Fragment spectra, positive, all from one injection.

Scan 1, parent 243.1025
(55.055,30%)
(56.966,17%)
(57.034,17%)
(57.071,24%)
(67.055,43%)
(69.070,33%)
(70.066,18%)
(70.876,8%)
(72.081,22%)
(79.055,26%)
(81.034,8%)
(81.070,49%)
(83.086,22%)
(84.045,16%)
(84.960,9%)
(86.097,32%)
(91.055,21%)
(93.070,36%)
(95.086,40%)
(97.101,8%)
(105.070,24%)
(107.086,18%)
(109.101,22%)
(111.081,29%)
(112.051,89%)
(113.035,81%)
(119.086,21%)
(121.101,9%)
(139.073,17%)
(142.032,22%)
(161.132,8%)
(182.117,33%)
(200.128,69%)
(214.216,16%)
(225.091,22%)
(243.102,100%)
Fragments with one fitting formula: 121.101 C9H13+, 119.086 C9H11+, 112.051 C4H6N3O+, 111.081 C7H11O+, 107.086 C8H11+, 105.070 C8H9+, 95.086 C7H11+, 93.070 C7H9+, 91.055 C7H7+, 86.097 C5H12N+, 84.045 C4H6NO+, 81.070 C6H9+, 81.034 C5H5O+, 79.055 C6H7+, 72.081 C4H10N+, 70.066 C4H8N+, 69.070 C5H9+, 67.055 C5H7+, 57.071 C4H9+, 57.034 C3H5O+, 55.055 C4H7+. No formula scored well. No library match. RT 2.3 min.

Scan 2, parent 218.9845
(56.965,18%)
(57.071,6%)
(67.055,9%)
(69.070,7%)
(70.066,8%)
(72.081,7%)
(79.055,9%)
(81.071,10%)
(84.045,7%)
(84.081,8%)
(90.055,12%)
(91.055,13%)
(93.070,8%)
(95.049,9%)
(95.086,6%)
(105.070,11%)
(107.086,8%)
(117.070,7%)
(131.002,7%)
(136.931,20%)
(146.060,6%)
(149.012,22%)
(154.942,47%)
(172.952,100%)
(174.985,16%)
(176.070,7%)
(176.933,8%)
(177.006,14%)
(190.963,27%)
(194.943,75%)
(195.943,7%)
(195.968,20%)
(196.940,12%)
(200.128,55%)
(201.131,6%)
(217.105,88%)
Reads as inorganic or metal-containing ion. A better scan would help confirm this. RT 2.3 min.

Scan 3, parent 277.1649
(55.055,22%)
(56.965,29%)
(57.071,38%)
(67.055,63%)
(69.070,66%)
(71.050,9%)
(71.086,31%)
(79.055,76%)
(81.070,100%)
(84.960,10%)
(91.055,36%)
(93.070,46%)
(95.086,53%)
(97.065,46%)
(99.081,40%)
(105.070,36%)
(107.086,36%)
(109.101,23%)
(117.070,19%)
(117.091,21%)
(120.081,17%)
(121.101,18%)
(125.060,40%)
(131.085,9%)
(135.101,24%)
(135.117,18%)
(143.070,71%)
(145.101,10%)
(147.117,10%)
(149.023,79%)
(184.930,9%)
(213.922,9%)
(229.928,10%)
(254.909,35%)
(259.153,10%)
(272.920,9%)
Fragments with one fitting formula: 135.101 C6H15O3+, 120.081 C8H10N+, 117.091 C6H13O2+, 109.101 C8H13+, 99.081 C6H11O+, 97.065 C6H9O+, 95.086 C7H11+, 81.070 C6H9+, 71.086 C5H11+, 71.050 C4H7O+, 69.070 C5H9+, 67.055 C5H7+, 57.071 C4H9+, 55.055 C4H7+. No formula scored well. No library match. RT 2.3 min.

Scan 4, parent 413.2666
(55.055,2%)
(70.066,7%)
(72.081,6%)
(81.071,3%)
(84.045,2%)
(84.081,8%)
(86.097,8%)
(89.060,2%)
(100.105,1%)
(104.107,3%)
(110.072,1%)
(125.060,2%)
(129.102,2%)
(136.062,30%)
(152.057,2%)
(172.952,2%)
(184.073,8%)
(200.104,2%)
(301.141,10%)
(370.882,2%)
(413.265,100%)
Fragments with one fitting formula: 104.107 C5H14NO+, 89.060 C4H9O2+, 86.097 C5H12N+, 84.081 C5H10N+, 84.045 C4H6NO+, 81.071 C6H9+, 72.081 C4H10N+, 70.066 C4H8N+, 55.055 C4H7+. No formula scored well. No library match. RT 2.3 min.

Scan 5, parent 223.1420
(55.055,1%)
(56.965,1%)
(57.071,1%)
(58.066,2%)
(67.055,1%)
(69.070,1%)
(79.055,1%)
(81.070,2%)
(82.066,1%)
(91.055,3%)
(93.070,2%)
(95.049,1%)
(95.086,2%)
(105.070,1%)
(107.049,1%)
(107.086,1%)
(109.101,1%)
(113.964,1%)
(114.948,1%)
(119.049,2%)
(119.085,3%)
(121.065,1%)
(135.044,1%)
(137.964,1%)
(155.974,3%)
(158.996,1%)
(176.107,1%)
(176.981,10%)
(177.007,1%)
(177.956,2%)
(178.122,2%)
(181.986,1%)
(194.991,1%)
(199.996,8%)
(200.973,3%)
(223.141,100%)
Fragments with one fitting formula: 109.101 C8H13+, 95.086 C7H11+, 82.066 C5H8N+, 81.070 C6H9+, 69.070 C5H9+, 67.055 C5H7+, 58.066 C3H8N+, 57.071 C4H9+, 55.055 C4H7+. No formula scored well. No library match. RT 2.3 min.

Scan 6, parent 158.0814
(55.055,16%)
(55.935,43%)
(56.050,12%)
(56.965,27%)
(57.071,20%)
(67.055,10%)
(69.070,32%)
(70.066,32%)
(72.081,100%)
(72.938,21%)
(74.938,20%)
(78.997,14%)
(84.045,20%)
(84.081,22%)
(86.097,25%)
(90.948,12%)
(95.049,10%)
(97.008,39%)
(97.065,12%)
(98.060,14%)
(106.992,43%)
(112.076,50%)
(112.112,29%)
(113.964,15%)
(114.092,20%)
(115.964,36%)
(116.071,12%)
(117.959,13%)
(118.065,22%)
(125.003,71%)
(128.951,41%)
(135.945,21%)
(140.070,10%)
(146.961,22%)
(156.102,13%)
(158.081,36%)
The ion is C7H12NO3+. Much of the strong signal is not assigned to this ion. RT 2.3 min.

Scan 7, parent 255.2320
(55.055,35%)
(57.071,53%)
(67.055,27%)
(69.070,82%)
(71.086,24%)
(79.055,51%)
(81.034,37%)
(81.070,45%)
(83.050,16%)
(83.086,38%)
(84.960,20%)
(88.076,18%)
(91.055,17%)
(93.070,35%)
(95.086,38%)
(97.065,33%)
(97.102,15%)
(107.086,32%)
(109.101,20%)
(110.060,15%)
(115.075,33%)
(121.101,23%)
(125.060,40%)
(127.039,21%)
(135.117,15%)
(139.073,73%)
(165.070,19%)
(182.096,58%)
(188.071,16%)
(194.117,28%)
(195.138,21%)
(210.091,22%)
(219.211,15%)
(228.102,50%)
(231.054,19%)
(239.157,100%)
The ion is C16H31O2+. RT 2.3 min.
Annotated peaks: m/z 55.055 C4H7+; m/z 57.071 C4H9+; m/z 67.055 C5H7+; m/z 69.070 C5H9+; m/z 71.086 C5H11+; m/z 79.055 C6H7+; m/z 81.034 C5H5O+; m/z 81.070 C6H9+; m/z 83.050 C5H7O+; m/z 83.086 C6H11+; m/z 91.055 C7H7+; m/z 93.070 C7H9+; m/z 95.086 C7H11+; m/z 97.065 C6H9O+; m/z 97.102 C7H13+; m/z 107.086 C8H11+; m/z 109.101 C8H13+; m/z 115.075 C6H11O2+; m/z 121.101 C9H13+; m/z 135.117 C10H15+; m/z 219.211 C16H27+

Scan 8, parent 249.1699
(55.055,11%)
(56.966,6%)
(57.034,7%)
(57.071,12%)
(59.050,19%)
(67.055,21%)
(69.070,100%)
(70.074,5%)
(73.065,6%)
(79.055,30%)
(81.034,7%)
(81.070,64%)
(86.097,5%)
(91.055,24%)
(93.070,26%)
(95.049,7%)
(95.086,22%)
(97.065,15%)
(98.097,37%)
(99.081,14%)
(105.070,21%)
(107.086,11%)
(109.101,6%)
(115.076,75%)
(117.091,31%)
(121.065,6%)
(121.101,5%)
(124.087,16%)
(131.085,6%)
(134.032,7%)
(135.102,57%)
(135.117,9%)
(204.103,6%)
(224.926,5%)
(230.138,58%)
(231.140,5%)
Best ion formula, uncertain: C12H25O5+. RT 2.3 min.
Annotated peaks: m/z 55.055 C4H7+; m/z 57.034 C3H5O+; m/z 57.071 C4H9+; m/z 59.050 C3H7O+; m/z 67.055 C5H7+; m/z 69.070 C5H9+; m/z 73.065 C4H9O+; m/z 79.055 C6H7+; m/z 81.034 C5H5O+; m/z 81.070 C6H9+; m/z 91.055 C7H7+; m/z 93.070 C7H9+; m/z 95.049 C6H7O+; m/z 95.086 C7H11+; m/z 97.065 C6H9O+; m/z 99.081 C6H11O+; m/z 105.070 C8H9+; m/z 107.086 C8H11+; m/z 109.101 C8H13+; m/z 115.076 C6H11O2+; m/z 117.091 C6H13O2+; m/z 121.065 C8H9O+; m/z 121.101 C9H13+; m/z 131.085 C10H11+; m/z 135.102 C6H15O3+; m/z 135.117 C10H15+

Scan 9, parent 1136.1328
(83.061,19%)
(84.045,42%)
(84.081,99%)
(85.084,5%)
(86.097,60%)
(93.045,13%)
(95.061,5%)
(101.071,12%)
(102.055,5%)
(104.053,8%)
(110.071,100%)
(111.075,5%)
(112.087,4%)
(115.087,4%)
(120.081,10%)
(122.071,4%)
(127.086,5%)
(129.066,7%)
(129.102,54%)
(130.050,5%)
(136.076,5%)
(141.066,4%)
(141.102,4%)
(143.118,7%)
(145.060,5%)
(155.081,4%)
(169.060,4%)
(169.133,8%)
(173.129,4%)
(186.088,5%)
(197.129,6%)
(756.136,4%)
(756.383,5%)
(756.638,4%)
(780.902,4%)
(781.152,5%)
Fragments with one fitting formula: 143.118 C7H15N2O+, 129.102 C6H13N2O+, 129.066 C5H9N2O2+, 120.081 C8H10N+, 110.071 C5H8N3+, 102.055 C4H8NO2+, 101.071 C4H9N2O+, 93.045 C5H5N2+, 86.097 C5H12N+, 84.081 C5H10N+, 84.045 C4H6NO+, 83.061 C4H7N2+. No formula scored well. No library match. RT 2.3 min.

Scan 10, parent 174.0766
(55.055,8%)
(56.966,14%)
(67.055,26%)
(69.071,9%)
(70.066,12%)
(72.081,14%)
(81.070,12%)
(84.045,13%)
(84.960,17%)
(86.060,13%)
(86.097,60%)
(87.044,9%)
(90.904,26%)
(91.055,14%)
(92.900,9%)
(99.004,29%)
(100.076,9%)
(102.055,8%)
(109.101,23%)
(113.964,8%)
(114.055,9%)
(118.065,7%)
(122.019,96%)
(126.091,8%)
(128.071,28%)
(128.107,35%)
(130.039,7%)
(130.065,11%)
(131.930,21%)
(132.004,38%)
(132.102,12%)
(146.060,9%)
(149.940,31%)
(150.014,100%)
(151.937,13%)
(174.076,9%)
Likely formula C7H11NO4 ([M+H]+, ion C7H12NO4+). Much of the strong signal is not assigned to this ion. RT 2.3 min.

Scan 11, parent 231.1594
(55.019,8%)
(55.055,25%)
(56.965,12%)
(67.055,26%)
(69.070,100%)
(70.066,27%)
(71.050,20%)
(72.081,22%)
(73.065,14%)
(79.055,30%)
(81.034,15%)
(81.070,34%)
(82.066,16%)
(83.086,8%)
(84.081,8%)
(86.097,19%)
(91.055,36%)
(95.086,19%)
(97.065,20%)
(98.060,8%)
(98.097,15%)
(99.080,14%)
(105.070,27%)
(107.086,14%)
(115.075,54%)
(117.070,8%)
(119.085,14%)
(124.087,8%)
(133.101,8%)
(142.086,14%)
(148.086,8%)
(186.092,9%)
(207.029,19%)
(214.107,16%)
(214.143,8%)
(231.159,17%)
Fragments with one fitting formula: 124.087 C6H10N3+, 115.075 C6H11O2+, 99.080 C6H11O+, 98.097 C6H12N+, 97.065 C6H9O+, 95.086 C7H11+, 86.097 C5H12N+, 84.081 C5H10N+, 83.086 C6H11+, 82.066 C5H8N+, 81.070 C6H9+, 73.065 C4H9O+, 72.081 C4H10N+, 71.050 C4H7O+, 70.066 C4H8N+, 69.070 C5H9+, 67.055 C5H7+, 55.055 C4H7+, 55.019 C3H3O+. No formula scored well. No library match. RT 2.3 min.

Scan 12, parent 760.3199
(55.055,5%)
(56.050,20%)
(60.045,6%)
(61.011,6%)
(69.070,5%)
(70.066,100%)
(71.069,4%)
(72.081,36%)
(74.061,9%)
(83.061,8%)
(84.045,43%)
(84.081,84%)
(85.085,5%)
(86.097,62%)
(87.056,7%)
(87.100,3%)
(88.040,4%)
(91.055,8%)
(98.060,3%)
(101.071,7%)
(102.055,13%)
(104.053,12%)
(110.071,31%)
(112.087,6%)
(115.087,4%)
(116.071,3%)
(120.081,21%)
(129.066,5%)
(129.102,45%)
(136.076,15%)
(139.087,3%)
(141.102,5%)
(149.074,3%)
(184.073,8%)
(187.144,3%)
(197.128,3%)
Fragments with one fitting formula: 136.076 C8H10NO+, 129.102 C6H13N2O+, 129.066 C5H9N2O2+, 120.081 C8H10N+, 112.087 C5H10N3+, 110.071 C5H8N3+, 102.055 C4H8NO2+, 101.071 C4H9N2O+, 91.055 C7H7+, 87.056 C3H7N2O+, 86.097 C5H12N+, 84.081 C5H10N+, 84.045 C4H6NO+, 83.061 C4H7N2+, 74.061 C3H8NO+, 72.081 C4H10N+, 70.066 C4H8N+, 69.070 C5H9+, 60.045 C2H6NO+, 56.050 C3H6N+, 55.055 C4H7+. No formula scored well. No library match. RT 2.3 min.

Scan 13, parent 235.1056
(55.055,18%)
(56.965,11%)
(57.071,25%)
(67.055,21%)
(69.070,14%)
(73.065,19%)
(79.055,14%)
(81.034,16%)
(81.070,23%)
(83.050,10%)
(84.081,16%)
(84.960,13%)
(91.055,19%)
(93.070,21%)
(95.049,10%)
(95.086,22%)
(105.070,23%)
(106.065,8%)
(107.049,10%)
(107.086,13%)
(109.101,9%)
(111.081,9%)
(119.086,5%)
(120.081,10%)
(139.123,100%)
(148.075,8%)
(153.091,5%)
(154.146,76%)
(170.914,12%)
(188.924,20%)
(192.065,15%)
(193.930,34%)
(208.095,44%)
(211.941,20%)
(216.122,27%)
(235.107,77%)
Precursor loses HCN to 208.095. Fragments with one fitting formula: 139.123 C8H15N2+, 120.081 C8H10N+, 111.081 C7H11O+, 109.101 C8H13+, 107.086 C8H11+, 107.049 C7H7O+, 106.065 C7H8N+, 105.070 C8H9+, 95.086 C7H11+, 95.049 C6H7O+, 93.070 C7H9+, 91.055 C7H7+, 84.081 C5H10N+, 83.050 C5H7O+, 81.070 C6H9+, 81.034 C5H5O+, 79.055 C6H7+, 73.065 C4H9O+, 69.070 C5H9+, 67.055 C5H7+, 57.071 C4H9+, 55.055 C4H7+. No formula scored well. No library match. RT 2.4 min.

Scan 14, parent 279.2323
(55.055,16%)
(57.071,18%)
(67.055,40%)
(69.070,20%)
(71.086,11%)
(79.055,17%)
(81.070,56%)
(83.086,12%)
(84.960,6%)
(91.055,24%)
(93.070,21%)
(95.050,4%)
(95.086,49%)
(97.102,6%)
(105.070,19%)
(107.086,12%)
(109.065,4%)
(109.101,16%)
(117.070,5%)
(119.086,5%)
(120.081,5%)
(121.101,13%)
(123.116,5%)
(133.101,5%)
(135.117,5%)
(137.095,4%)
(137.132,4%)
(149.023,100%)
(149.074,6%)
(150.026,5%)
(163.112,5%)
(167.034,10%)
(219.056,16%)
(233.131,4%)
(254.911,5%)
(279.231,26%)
The ion is C18H31O2+. Likely class: Fatty Acyls. RT 2.4 min.
Annotated peaks: m/z 55.055 C4H7+; m/z 57.071 C4H9+; m/z 67.055 C5H7+; m/z 69.070 C5H9+; m/z 71.086 C5H11+; m/z 79.055 C6H7+; m/z 81.070 C6H9+; m/z 83.086 C6H11+; m/z 91.055 C7H7+; m/z 93.070 C7H9+; m/z 95.050 C6H7O+; m/z 95.086 C7H11+; m/z 97.102 C7H13+; m/z 105.070 C8H9+; m/z 107.086 C8H11+; m/z 109.101 C8H13+; m/z 117.070 C9H9+; m/z 119.086 C9H11+; m/z 121.101 C9H13+; m/z 123.116 C9H15+; m/z 133.101 C10H13+; m/z 135.117 C10H15+; m/z 137.132 C10H17+; m/z 163.112 C11H15O+; m/z 279.231 C18H31O2+ precursor

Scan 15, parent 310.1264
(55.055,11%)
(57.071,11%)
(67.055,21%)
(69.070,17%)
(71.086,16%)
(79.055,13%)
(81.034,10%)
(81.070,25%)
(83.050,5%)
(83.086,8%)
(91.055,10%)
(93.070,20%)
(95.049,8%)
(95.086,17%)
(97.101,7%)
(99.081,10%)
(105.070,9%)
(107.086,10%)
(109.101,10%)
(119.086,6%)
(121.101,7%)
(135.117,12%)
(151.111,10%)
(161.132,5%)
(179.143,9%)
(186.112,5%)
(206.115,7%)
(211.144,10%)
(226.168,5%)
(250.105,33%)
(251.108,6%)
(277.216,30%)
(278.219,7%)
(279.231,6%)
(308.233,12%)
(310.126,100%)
Best ion formula, uncertain: C13H21NNaO6+. Another ion of the same compound would help confirm this. RT 2.4 min.
Annotated peaks: m/z 55.055 C4H7+; m/z 57.071 C4H9+; m/z 67.055 C5H7+; m/z 69.070 C5H9+; m/z 71.086 C5H11+; m/z 79.055 C6H7+; m/z 81.034 C5H5O+; m/z 81.070 C6H9+; m/z 83.050 C5H7O+; m/z 83.086 C6H11+; m/z 91.055 C7H7+; m/z 93.070 C7H9+; m/z 95.049 C6H7O+; m/z 95.086 C7H11+; m/z 97.101 C7H13+; m/z 99.081 C6H11O+; m/z 105.070 C8H9+; m/z 107.086 C8H11+; m/z 109.101 C8H13+; m/z 119.086 C9H11+; m/z 121.101 C9H13+; m/z 135.117 C10H15+; m/z 151.111 C10H15O+; m/z 161.132 C12H17+; m/z 179.143 C12H19O+; m/z 186.112 C9H16NO3+; m/z 206.115 C10H17NNaO2+; m/z 250.105 C11H17NNaO4+; m/z 310.126 C13H21NNaO6+ precursor

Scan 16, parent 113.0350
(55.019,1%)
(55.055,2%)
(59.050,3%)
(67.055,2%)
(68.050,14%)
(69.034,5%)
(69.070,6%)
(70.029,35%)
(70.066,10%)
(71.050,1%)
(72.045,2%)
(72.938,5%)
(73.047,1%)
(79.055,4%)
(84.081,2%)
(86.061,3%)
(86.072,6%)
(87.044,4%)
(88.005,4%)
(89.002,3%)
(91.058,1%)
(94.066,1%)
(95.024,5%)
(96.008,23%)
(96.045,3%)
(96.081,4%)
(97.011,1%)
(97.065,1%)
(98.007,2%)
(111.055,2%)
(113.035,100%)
[M+H]+ of C4H4N2O2; best candidate, uncertain: Uracil, O=c1cc[nH]c(=O)[nH]1. Likely class: Diazines. RT 2.4 min.
Annotated peaks: m/z 55.019 C3H3O+; m/z 70.029 C3H4NO+; m/z 95.024 C4H3N2O+; m/z 96.008 C4H2NO2+; m/z 113.035 C4H5N2O2+ precursor
Candidates for C4H4N2O2 [M+H]+, with the chance of each: Uracil, O=c1cc[nH]c(=O)[nH]1: 0.56; other: 0.44

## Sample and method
Mass spectrometer: Q Exactive Plus
Run details: method: C8 column, positive mode, Q Exactive Plus; run type: blank
Data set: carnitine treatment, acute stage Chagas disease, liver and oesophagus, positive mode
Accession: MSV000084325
